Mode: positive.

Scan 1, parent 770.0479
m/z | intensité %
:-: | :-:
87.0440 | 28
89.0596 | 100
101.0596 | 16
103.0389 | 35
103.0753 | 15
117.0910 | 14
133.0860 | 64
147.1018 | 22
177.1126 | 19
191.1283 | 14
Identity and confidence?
Low-mass fragments fit 147.1018 C7H15O3+, 117.0910 C6H13O2+, 103.0753 C5H11O2+, 103.0389 C4H7O3+, 101.0596 C5H9O2+, 89.0596 C4H9O2+, 87.0440 C4H7O2+. Possible markers: 89.0596 (polyethylene glycol unit). Formula: undetermined. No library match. RT 10.6 min.

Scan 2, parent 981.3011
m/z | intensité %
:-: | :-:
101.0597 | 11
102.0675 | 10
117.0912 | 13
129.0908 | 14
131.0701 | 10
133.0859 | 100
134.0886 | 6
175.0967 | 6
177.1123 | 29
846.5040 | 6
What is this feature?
Low-mass fragments fit 131.0701 C6H11O3+, 129.0908 C7H13O2+, 117.0912 C6H13O2+, 101.0597 C5H9O2+. Formula: undetermined. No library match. RT 8.4 min.

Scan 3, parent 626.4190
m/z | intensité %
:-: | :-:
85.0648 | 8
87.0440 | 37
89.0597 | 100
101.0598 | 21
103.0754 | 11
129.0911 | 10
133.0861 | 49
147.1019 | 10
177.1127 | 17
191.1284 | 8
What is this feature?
Low-mass fragments fit 147.1019 C7H15O3+, 129.0911 C7H13O2+, 103.0754 C5H11O2+, 101.0598 C5H9O2+, 89.0597 C4H9O2+, 87.0440 C4H7O2+, 85.0648 C5H9O+. Possible markers: 89.0597 (polyethylene glycol unit). Formula: undetermined. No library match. RT 9.5 min.

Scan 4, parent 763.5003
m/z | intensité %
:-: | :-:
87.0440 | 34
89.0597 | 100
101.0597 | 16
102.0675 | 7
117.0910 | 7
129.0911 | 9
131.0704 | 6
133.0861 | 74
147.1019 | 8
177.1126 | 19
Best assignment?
Low-mass fragments fit 147.1019 C7H15O3+, 131.0704 C6H11O3+, 129.0911 C7H13O2+, 117.0910 C6H13O2+, 101.0597 C5H9O2+, 89.0597 C4H9O2+, 87.0440 C4H7O2+. Possible markers: 89.0597 (polyethylene glycol unit). Formula: undetermined. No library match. RT 8.9 min.

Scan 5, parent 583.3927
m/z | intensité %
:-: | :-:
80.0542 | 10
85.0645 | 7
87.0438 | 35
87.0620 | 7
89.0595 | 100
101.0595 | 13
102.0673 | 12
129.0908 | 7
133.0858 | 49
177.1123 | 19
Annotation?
Low-mass fragments fit 89.0595 C4H9O2+, 87.0438 C4H7O2+. Possible markers: 89.0595 (polyethylene glycol unit). Formula: undetermined. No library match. RT 8.7 min.

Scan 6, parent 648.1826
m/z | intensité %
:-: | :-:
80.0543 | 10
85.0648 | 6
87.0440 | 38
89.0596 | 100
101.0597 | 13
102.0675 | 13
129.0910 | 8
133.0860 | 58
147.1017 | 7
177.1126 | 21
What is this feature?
Low-mass fragments fit 147.1017 C7H15O3+, 129.0910 C7H13O2+, 101.0597 C5H9O2+, 89.0596 C4H9O2+, 87.0440 C4H7O2+, 85.0648 C5H9O+. Possible markers: 89.0596 (polyethylene glycol unit). Formula: undetermined. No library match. RT 8.7 min.

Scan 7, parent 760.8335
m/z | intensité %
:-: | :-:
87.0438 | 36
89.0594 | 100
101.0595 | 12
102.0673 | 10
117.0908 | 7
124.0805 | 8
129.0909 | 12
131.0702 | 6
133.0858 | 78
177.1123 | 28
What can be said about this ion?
Low-mass fragments fit 131.0702 C6H11O3+, 129.0909 C7H13O2+, 89.0594 C4H9O2+, 87.0438 C4H7O2+. Possible markers: 89.0594 (polyethylene glycol unit). Formula: undetermined. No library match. RT 8.4 min.

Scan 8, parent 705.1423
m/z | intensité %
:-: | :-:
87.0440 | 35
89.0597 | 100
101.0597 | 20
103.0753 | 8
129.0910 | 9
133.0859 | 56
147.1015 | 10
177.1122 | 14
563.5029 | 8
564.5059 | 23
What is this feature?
Low-mass fragments fit 147.1015 C7H15O3+, 129.0910 C7H13O2+, 103.0753 C5H11O2+, 101.0597 C5H9O2+, 89.0597 C4H9O2+, 87.0440 C4H7O2+. Possible markers: 89.0597 (polyethylene glycol unit). Formula candidates: C30H29N2O18+ (86% of fragment height). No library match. RT 9.2 min.

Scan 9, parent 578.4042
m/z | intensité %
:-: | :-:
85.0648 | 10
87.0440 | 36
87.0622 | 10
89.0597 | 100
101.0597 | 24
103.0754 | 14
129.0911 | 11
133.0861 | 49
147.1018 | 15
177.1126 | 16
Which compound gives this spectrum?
Low-mass fragments fit 147.1018 C7H15O3+, 129.0911 C7H13O2+, 103.0754 C5H11O2+, 101.0597 C5H9O2+, 89.0597 C4H9O2+, 87.0440 C4H7O2+, 85.0648 C5H9O+. Possible markers: 89.0597 (polyethylene glycol unit). Formula candidates: C33H56NO7+ (77% of fragment height). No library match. RT 9.4 min.

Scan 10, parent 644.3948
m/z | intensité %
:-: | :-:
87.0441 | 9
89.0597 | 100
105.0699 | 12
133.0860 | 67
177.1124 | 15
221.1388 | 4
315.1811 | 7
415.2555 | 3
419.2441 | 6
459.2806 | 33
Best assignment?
Low-mass fragments fit 105.0699 C8H9+, 89.0597 C4H9O2+, 87.0441 C4H7O2+. Possible markers: 89.0597 (polyethylene glycol unit). Formula: undetermined. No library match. RT 10.8 min.

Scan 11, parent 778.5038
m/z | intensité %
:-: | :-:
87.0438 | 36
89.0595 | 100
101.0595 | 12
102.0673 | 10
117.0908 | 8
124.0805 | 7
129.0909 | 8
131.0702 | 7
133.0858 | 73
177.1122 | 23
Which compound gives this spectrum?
Low-mass fragments fit 131.0702 C6H11O3+, 129.0909 C7H13O2+, 89.0595 C4H9O2+, 87.0438 C4H7O2+. Possible markers: 89.0595 (polyethylene glycol unit). Formula: undetermined. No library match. RT 8.4 min.

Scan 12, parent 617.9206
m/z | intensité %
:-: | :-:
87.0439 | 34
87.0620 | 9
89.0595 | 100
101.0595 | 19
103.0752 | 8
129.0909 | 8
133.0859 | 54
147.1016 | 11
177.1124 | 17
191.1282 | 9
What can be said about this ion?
Low-mass fragments fit 147.1016 C7H15O3+, 129.0909 C7H13O2+, 103.0752 C5H11O2+, 101.0595 C5H9O2+, 89.0595 C4H9O2+, 87.0439 C4H7O2+. Possible markers: 89.0595 (polyethylene glycol unit). Formula: undetermined. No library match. RT 9.2 min.

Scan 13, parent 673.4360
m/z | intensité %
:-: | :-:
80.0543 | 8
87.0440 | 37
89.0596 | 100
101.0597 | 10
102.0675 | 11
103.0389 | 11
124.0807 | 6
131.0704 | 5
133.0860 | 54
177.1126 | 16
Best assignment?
Best ion formula, uncertain: C32H65O14+. Another ion of the same compound would help confirm this. RT 8.3 min.
Fragment ions: 177.1126 C8H17O4+ | 131.0704 C6H11O3+ | 103.0389 C4H7O3+ | 101.0597 C5H9O2+ | 89.0596 C4H9O2+ | 87.0440 C4H7O2+

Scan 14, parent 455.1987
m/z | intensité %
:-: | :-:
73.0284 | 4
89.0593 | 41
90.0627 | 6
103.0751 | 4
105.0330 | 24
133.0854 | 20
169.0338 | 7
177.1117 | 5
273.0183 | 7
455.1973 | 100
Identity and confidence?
Low-mass fragments fit 89.0593 C4H9O2+, 73.0284 C3H5O2+. Possible markers: 89.0593 (polyethylene glycol unit). Formula candidates: C18H36N2O7PS+ (84% of fragment height). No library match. RT 10.6 min.

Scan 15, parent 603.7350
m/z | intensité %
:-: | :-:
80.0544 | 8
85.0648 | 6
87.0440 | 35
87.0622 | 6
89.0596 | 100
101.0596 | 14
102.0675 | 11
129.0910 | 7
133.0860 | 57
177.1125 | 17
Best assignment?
Low-mass fragments fit 129.0910 C7H13O2+, 101.0596 C5H9O2+, 89.0596 C4H9O2+, 87.0440 C4H7O2+, 85.0648 C5H9O+. Possible markers: 89.0596 (polyethylene glycol unit). Formula: undetermined. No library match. RT 8.2 min.

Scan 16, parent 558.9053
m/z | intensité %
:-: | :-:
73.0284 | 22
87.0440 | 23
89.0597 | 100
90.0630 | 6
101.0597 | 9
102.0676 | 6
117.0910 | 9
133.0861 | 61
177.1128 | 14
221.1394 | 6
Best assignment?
Low-mass fragments fit 117.0910 C6H13O2+, 101.0597 C5H9O2+, 89.0597 C4H9O2+, 87.0440 C4H7O2+, 73.0284 C3H5O2+. Possible markers: 89.0597 (polyethylene glycol unit). Formula: undetermined. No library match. RT 9.8 min.

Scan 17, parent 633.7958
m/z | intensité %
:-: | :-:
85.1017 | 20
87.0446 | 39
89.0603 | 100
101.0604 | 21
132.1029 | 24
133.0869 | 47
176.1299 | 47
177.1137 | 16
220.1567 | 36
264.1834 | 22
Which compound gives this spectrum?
Low-mass fragments fit 101.0604 C5H9O2+, 89.0603 C4H9O2+, 87.0446 C4H7O2+, 85.1017 C6H13+. Possible markers: 89.0603 (polyethylene glycol unit). Formula: undetermined. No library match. RT 9.7 min.

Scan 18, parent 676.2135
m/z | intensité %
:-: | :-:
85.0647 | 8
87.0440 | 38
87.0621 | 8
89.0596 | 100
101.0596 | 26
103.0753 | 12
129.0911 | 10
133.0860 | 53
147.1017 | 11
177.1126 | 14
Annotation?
Low-mass fragments fit 147.1017 C7H15O3+, 129.0911 C7H13O2+, 103.0753 C5H11O2+, 101.0596 C5H9O2+, 89.0596 C4H9O2+, 87.0440 C4H7O2+, 85.0647 C5H9O+. Possible markers: 89.0596 (polyethylene glycol unit). Formula: undetermined. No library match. RT 9.7 min.

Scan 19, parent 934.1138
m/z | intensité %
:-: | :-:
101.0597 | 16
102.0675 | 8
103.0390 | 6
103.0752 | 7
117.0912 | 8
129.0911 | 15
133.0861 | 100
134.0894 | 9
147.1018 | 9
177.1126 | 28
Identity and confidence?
Low-mass fragments fit 147.1018 C7H15O3+, 129.0911 C7H13O2+, 117.0912 C6H13O2+, 103.0752 C5H11O2+, 103.0390 C4H7O3+, 101.0597 C5H9O2+. Formula: undetermined. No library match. RT 8.4 min.

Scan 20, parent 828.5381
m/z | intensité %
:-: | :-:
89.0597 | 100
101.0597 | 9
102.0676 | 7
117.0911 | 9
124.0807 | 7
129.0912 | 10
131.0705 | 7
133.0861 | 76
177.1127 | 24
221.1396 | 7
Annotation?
Low-mass fragments fit 131.0705 C6H11O3+, 129.0912 C7H13O2+, 117.0911 C6H13O2+, 101.0597 C5H9O2+, 89.0597 C4H9O2+. Possible markers: 89.0597 (polyethylene glycol unit). Formula: undetermined. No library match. RT 8.4 min.

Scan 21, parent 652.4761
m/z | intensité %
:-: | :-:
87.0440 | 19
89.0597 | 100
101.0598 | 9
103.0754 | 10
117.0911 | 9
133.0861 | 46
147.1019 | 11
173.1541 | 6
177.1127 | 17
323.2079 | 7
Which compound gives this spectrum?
Low-mass fragments fit 173.1541 C10H21O2+, 147.1019 C7H15O3+, 117.0911 C6H13O2+, 103.0754 C5H11O2+, 101.0598 C5H9O2+, 89.0597 C4H9O2+, 87.0440 C4H7O2+. Possible markers: 89.0597 (polyethylene glycol unit). Formula: undetermined. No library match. RT 10.6 min.

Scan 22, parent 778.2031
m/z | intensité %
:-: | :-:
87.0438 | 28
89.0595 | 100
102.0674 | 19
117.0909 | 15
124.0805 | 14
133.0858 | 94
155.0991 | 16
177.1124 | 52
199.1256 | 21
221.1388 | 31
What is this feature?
Low-mass fragments fit 117.0909 C6H13O2+, 89.0595 C4H9O2+, 87.0438 C4H7O2+. Possible markers: 89.0595 (polyethylene glycol unit). Formula: undetermined. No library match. RT 10.9 min.

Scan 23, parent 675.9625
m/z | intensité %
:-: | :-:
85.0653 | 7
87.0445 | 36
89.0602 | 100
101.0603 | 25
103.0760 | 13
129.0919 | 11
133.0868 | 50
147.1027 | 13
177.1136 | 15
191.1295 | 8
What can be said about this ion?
Low-mass fragments fit 103.0760 C5H11O2+, 101.0603 C5H9O2+, 89.0602 C4H9O2+, 87.0445 C4H7O2+, 85.0653 C5H9O+. Possible markers: 89.0602 (polyethylene glycol unit). Formula: undetermined. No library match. RT 9.7 min.

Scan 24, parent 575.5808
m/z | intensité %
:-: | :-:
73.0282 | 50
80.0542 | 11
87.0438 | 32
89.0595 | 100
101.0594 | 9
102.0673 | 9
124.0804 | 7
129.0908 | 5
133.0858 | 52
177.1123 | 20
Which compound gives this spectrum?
Low-mass fragments fit 89.0595 C4H9O2+, 87.0438 C4H7O2+, 73.0282 C3H5O2+. Possible markers: 89.0595 (polyethylene glycol unit). Formula: undetermined. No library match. RT 8.3 min.

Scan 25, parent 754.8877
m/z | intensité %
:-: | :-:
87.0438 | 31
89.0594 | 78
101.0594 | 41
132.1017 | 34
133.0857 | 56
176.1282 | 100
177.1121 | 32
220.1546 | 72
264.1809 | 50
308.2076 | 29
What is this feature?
Low-mass fragments fit 89.0594 C4H9O2+, 87.0438 C4H7O2+. Possible markers: 89.0594 (polyethylene glycol unit). Formula: undetermined. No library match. RT 10.2 min.

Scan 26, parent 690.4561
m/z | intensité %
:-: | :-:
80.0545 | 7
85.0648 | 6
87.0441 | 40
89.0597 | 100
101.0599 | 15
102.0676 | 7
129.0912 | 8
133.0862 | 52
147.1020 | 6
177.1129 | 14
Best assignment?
Low-mass fragments fit 147.1020 C7H15O3+, 129.0912 C7H13O2+, 101.0599 C5H9O2+, 89.0597 C4H9O2+, 87.0441 C4H7O2+, 85.0648 C5H9O+. Possible markers: 89.0597 (polyethylene glycol unit). Formula candidates: C37H65NNaO9+ (80% of fragment height). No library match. RT 8.9 min.

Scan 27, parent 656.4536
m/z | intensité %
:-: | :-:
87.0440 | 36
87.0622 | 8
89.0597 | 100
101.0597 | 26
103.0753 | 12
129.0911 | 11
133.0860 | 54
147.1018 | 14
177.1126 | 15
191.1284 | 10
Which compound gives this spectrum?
Best ion formula, uncertain: C39H62NO7+. RT 9.5 min.
Fragment ions: 191.1284 C9H19O4+ | 147.1018 C7H15O3+ | 129.0911 C7H13O2+ | 103.0753 C5H11O2+ | 101.0597 C5H9O2+ | 87.0440 C4H7O2+

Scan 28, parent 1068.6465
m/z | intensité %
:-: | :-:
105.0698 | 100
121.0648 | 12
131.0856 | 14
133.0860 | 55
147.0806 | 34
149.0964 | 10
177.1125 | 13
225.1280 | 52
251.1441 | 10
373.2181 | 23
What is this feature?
Low-mass fragments fit 149.0964 C10H13O+, 131.0856 C10H11+, 121.0648 C8H9O+, 105.0698 C8H9+. Formula: undetermined. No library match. RT 10.1 min.

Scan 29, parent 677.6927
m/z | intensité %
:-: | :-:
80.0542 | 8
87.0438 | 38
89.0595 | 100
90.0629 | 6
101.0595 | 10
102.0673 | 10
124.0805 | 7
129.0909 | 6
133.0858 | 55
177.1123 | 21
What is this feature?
Low-mass fragments fit 129.0909 C7H13O2+, 89.0595 C4H9O2+, 87.0438 C4H7O2+. Possible markers: 89.0595 (polyethylene glycol unit). Formula: undetermined. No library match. RT 8.3 min.

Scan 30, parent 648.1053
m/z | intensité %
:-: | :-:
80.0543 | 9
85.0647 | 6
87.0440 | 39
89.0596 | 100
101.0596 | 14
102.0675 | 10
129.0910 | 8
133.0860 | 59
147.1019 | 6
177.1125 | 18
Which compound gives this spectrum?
Formula candidates: C24H26NO20+ (86% of fragment height). If C24H26NO20+: fragment formulas: 177.1125 C8H17O4+, 147.1019 C7H15O3+, 129.0910 C7H13O2+, 101.0596 C5H9O2+, 89.0596 C4H9O2+, 87.0440 C4H7O2+, 85.0647 C5H9O+. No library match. RT 8.7 min.

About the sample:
Sample origin: Escherichia coli
MS platform: Orbitrap ID-X
Extract: XAD resin
Method: Orbitrap ID-X LC-MS/MS
Project: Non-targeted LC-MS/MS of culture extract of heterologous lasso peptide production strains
